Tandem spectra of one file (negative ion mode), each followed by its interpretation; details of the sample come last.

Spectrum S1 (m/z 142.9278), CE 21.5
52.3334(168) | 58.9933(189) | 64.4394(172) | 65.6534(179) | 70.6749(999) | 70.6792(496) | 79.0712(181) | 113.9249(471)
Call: Likely inorganic or metal-containing ion. This scan alone may not settle the call. Confidence 0.78. The spectrum may be mixed. tR 12.1 min.

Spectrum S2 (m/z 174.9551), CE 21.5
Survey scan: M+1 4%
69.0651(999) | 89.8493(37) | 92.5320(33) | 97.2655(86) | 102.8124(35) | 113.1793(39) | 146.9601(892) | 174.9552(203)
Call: Likely inorganic or metal-containing ion. This scan alone may not settle the call. Confidence 0.78. tR 12.2 min.

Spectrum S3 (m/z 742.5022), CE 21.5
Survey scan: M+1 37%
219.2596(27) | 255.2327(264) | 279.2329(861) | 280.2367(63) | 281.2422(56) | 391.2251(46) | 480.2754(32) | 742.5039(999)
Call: C40H73NO9P-; most likely C40H74NO9P as [M-H]-. No structure assigned. Class: Glycerophospholipids. Confidence 0.83. tR 12.3 min.
Structure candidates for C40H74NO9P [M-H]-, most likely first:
  CCCCCC=CCC=CCCCCCCCC(=O)OC(COC(=O)CCCCCCCCCCCCCCC)COP(=O)(O)OCCNC=O (in silico) 16%
  something else 84%
Fragment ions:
  m/z 255.2327 C16H31O2-
  m/z 279.2329 C18H31O2-
  m/z 391.2251 C19H36O6P-
  m/z 742.5039 C40H73NO9P- precursor

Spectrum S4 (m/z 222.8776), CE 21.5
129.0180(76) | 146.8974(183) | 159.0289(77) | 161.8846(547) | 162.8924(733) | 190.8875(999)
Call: Likely inorganic or metal-containing ion. Confidence 0.80. tR 12.3 min.

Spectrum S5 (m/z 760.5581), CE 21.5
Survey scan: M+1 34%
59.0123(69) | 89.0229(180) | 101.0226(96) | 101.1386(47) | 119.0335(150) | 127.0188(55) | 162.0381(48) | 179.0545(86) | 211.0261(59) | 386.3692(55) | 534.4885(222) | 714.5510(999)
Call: Best ion formula, uncertain: C41H78NO11-. This scan alone may not settle the call. Confidence 0.72. tR 12.3 min.
Fragment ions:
  m/z 534.4885 C34H64NO3-
  m/z 714.5510 C40H76NO9- (CH2O2 lost)

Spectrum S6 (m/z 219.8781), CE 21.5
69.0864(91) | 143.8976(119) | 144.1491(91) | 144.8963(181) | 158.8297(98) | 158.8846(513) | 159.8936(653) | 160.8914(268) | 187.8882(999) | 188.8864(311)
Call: Likely inorganic or metal-containing ion. Confidence 0.80. tR 12.3 min.

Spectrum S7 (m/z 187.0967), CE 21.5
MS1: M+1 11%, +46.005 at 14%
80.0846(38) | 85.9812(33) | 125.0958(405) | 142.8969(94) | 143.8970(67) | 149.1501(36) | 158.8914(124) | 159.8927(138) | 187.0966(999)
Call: Likely inorganic or metal-containing ion. This scan alone may not settle the call. Confidence 0.78. tR 12.3 min.

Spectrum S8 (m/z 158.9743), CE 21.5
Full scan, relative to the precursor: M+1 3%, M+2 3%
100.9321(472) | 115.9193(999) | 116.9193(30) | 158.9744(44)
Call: Likely inorganic or metal-containing ion. Confidence 0.80. tR 12.3 min.

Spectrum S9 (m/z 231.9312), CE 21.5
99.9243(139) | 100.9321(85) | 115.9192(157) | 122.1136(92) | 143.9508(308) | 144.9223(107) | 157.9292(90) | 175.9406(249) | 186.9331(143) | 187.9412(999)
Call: Likely inorganic or metal-containing ion. Confidence 0.80. tR 12.3 min.

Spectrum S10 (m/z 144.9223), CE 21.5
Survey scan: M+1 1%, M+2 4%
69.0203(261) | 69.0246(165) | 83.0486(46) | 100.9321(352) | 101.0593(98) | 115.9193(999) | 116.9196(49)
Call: Likely inorganic or metal-containing ion. Confidence 0.80. tR 12.3 min.

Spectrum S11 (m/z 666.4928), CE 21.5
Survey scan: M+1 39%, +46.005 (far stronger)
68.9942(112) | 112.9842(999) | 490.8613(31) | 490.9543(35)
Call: Best ion formula, uncertain: C36H69NNaO8-. This ion alone may not settle the call. tR 12.3 min.

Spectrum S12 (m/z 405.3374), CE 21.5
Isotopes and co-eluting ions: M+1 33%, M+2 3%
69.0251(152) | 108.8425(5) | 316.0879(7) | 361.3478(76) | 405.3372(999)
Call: Best ion formula, uncertain: C26H45O3-. tR 12.3 min.

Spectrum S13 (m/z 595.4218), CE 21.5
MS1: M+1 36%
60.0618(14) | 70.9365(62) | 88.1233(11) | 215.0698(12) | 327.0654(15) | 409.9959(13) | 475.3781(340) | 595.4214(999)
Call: Best ion formula, uncertain: C34H59O8-. Confidence 0.58. tR 12.3 min.
Fragment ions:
  m/z 475.3781 C30H51O4-
  m/z 595.4214 C34H59O8- precursor

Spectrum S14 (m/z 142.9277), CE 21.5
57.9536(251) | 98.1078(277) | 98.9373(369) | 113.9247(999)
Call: Likely inorganic or metal-containing ion. Confidence 0.80. tR 12.3 min.

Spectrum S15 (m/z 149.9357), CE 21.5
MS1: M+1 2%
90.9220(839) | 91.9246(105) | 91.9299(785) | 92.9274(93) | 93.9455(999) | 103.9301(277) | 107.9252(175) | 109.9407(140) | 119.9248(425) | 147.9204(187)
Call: Likely inorganic or metal-containing ion. Confidence 0.80. tR 12.3 min.

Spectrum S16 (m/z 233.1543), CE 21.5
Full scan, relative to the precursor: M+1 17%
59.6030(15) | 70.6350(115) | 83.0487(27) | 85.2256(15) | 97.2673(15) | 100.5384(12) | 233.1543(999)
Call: Best ion formula, uncertain: C15H21O2-. This scan alone may not settle the call. tR 12.4 min.

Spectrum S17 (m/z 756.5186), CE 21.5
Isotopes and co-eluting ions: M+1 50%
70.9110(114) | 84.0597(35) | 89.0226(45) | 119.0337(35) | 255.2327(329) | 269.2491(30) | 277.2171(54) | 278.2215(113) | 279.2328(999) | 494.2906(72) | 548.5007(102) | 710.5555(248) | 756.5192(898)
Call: A weak lead: PE 36:3;O, C41H76NO9P, [M-H]-. This scan alone may not settle the call. Confidence 0.69. tR 12.4 min.
Fragment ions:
  m/z 255.2327 C16H31O2-
  m/z 277.2171 C18H29O2-
  m/z 279.2328 C18H31O2-
  m/z 756.5192 C41H75NO9P- precursor

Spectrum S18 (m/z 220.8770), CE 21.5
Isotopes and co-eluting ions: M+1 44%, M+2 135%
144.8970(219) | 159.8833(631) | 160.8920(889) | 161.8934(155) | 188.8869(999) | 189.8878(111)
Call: Likely inorganic or metal-containing ion. Confidence 0.80. tR 12.4 min.

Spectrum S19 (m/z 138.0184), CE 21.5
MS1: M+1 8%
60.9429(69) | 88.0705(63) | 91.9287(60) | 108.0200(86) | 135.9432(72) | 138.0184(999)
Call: Likely inorganic or metal-containing ion. This scan alone may not settle the call. Confidence 0.78. tR 12.5 min.

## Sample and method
Species: Solanum lycopersicum
Acquired on: Thermo Q Exactive Plus Orbitrap
Strain: Moneymaker
Material: roots
Extract: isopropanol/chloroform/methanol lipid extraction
Method: C30 reversed phase, negative mode
Treatment: hypoxia (48 h waterlogging)
This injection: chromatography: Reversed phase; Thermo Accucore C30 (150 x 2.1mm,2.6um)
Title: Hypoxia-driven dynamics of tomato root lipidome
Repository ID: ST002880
